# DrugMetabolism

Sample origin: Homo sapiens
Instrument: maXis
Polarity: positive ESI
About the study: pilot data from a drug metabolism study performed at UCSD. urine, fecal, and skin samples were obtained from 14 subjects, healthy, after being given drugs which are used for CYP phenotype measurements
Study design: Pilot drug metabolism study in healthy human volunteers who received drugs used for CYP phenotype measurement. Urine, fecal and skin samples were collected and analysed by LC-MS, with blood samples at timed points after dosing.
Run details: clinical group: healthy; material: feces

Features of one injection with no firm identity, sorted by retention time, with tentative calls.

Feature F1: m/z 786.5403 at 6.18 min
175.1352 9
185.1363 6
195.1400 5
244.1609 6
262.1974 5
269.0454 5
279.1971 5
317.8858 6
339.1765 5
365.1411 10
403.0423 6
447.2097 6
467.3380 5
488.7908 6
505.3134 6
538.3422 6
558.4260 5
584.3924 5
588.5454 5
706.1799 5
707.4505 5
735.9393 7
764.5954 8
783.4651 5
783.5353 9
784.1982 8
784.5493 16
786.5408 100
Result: Tentative composition C46H77NO7P+. Another ion of the same compound would help confirm this.

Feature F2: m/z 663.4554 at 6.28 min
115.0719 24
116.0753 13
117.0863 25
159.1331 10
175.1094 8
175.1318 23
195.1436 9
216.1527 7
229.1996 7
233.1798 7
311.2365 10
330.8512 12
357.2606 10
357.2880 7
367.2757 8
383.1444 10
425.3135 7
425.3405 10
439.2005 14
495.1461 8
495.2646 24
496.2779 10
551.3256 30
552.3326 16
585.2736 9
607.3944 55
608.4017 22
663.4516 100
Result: Tentatively Tris(2,4-di-tert-butylphenyl)phosphate, CC(C)(C)c1ccc(OP(=O)(Oc2ccc(C(C)(C)C)cc2C(C)(C)C)Oc2ccc(C(C)(C)C)cc2C(C)(C)C)c(C(C)(C)C)c1 or a related isomer (C42H63O4P, [M+H]+).

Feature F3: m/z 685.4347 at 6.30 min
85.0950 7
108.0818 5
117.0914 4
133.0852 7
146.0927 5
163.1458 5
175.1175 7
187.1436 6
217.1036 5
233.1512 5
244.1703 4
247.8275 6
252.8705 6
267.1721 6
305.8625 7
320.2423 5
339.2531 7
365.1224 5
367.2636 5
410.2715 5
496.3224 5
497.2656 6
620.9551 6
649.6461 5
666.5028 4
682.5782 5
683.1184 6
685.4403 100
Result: Composition C42H63NaO4P+; not identified further. Another ion of the same compound would help confirm this.

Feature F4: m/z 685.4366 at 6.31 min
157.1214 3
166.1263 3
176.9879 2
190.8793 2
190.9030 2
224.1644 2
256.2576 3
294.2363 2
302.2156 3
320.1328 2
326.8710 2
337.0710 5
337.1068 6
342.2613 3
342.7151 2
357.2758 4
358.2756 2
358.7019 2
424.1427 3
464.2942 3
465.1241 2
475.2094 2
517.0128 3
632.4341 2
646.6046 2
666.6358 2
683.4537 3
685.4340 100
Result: Composition C42H63NaO4P+; not identified further. Another ion of the same compound would help confirm this.

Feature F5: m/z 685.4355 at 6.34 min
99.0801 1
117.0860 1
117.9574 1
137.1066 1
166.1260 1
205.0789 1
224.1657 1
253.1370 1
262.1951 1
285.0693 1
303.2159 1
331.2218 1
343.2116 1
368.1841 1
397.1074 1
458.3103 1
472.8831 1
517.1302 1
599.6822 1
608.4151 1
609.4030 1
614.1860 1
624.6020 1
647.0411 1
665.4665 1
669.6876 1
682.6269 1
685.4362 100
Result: Composition C42H63NaO4P+; not identified further. Another ion of the same compound would help confirm this.

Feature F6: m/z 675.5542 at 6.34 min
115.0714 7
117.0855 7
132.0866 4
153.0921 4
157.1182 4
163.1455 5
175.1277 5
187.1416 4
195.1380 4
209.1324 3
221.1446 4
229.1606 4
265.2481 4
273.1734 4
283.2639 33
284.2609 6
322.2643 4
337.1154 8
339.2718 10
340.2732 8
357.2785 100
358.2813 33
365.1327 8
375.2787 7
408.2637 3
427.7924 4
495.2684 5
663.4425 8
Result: Tentative composition C42H75O6+. (p = 0.77).
Peak formulas, by exact mass: 357.2785: C24H37O2+; 283.2639: C18H35O2+; 195.1380: C12H19O2+

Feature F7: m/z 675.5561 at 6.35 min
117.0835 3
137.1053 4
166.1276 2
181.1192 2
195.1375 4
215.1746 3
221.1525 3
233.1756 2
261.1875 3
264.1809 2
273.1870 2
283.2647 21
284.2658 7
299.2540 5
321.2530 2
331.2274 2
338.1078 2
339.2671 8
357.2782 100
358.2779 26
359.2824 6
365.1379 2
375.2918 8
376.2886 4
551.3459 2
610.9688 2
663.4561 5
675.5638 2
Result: C42H75O6+; most likely C42H74O6 as [M+H]+. No structure assigned. (p = 0.77).
Ranked candidates for C42H74O6 [M+H]+: CCCCCCC(O)CCCCCCCCCCC(=O)OC1CCC2(C)C(CCC3C2CC(O)C2(C)C(C(C)CCC(=O)O)CCC32)C1 (in silico) 9%; CCCCCCC(O)CCCCCCCCCCC(=O)OC1CCC2(C)C(C1)CC(O)C1C2CCC2(C)C(C(C)CCC(=O)O)CCC12 (in silico) 6%; CCCCCCC(CCCCCCCCCCC(=O)O)OC(=O)CCC(C)C1CCC2C3CCC4CC(O)CCC4(C)C3CC(O)C12C (in silico) 3%; other 82%
Peak formulas, by exact mass: 357.2782: C24H37O2+; 339.2671: C24H35O+; 299.2540: C18H35O3+; 283.2647: C18H35O2+; 195.1375: C12H19O2+

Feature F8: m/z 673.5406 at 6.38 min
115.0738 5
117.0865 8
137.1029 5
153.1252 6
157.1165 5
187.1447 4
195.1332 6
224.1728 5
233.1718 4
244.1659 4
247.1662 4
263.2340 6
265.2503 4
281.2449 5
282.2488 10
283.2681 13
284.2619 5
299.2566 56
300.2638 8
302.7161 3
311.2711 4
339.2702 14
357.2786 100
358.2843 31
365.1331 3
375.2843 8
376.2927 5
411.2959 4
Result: Tentative composition C42H73O6+. (p = 0.80).
Peak formulas, by exact mass: 375.2843: C24H39O3+; 357.2786: C24H37O2+; 339.2702: C24H35O+; 299.2566: C18H35O3+; 281.2449: C18H33O2+; 263.2340: C18H31O+; 247.1662: C16H23O2+; 153.1252: C10H17O+; 115.0738: C6H11O2+

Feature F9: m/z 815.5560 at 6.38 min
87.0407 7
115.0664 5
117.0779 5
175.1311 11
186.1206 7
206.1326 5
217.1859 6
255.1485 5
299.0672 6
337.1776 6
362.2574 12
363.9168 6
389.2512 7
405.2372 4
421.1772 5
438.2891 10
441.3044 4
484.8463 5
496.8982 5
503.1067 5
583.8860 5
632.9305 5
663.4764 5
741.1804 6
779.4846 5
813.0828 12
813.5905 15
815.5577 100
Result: Tentative composition C46H81NaO8P+. Another ion of the same compound would help confirm this.

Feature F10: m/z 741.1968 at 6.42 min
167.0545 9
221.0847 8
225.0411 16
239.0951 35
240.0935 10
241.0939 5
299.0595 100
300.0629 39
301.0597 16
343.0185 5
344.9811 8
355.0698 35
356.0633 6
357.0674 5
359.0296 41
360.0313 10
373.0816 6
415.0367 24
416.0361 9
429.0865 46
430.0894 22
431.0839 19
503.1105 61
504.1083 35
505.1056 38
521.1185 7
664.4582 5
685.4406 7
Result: Likely siloxane background ion. (p = 0.95)

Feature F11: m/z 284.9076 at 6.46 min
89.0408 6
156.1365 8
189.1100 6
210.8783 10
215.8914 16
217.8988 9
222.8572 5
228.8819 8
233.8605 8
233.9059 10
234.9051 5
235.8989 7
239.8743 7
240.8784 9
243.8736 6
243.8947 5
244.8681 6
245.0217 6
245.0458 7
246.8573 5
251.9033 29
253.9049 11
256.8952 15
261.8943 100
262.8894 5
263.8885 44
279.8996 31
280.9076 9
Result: Likely inorganic or metal-containing ion. This scan alone may not settle the call. (p = 0.59)

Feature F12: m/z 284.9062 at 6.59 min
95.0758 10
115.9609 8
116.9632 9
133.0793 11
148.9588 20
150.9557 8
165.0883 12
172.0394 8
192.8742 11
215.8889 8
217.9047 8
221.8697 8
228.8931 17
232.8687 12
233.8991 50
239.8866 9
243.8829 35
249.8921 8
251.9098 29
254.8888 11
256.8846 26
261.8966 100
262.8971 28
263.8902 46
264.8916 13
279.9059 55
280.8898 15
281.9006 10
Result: Likely inorganic or metal-containing ion. (p = 0.80)

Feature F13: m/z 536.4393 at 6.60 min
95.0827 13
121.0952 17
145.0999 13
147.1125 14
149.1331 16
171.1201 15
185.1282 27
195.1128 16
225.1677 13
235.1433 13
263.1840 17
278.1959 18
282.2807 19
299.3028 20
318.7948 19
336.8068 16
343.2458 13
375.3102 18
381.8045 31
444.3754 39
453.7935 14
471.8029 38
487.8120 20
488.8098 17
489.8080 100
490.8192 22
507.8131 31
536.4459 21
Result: By mass alone: 149.1331 C11H17+, 121.0952 C4H13N2O2+.

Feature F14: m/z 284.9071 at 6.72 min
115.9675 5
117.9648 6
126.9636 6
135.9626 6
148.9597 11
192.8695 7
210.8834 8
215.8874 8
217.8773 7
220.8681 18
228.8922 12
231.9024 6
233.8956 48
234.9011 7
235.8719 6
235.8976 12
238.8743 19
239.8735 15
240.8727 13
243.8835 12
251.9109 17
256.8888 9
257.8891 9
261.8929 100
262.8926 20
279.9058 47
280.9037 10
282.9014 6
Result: Likely inorganic or metal-containing ion. (p = 0.80)

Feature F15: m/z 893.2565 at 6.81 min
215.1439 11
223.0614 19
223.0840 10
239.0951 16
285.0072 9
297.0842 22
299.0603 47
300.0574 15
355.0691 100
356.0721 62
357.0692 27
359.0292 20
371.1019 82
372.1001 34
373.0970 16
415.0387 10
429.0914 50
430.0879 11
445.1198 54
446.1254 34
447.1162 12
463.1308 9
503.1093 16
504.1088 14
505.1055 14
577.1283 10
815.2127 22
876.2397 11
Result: Likely siloxane background ion. This scan alone may not settle the call. (p = 0.93)

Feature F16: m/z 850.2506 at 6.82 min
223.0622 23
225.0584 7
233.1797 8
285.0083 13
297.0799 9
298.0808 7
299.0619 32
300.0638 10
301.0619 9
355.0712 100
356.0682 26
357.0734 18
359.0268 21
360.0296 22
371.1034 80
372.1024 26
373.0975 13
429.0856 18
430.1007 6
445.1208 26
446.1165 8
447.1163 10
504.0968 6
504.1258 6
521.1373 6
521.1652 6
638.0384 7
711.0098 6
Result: Likely siloxane background ion. This scan alone may not settle the call. (p = 0.93)

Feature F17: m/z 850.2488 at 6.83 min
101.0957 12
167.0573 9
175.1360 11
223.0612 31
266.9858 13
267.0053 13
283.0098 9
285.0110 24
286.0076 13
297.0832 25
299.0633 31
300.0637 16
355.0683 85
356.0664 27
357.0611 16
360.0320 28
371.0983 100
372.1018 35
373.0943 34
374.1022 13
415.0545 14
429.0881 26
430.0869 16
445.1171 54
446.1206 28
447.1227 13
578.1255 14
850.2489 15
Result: Likely siloxane background ion. This scan alone may not settle the call. (p = 0.93)

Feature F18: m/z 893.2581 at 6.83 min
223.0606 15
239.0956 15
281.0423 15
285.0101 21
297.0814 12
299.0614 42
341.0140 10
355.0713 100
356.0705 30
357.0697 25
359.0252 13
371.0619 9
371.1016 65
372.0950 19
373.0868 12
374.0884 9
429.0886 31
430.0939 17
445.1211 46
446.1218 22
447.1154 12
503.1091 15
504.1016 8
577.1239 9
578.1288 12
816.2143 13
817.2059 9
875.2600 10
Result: Likely siloxane background ion. This scan alone may not settle the call. (p = 0.93)

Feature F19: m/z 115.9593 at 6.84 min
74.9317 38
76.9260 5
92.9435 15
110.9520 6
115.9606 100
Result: Likely inorganic or metal-containing ion. (p = 0.80)
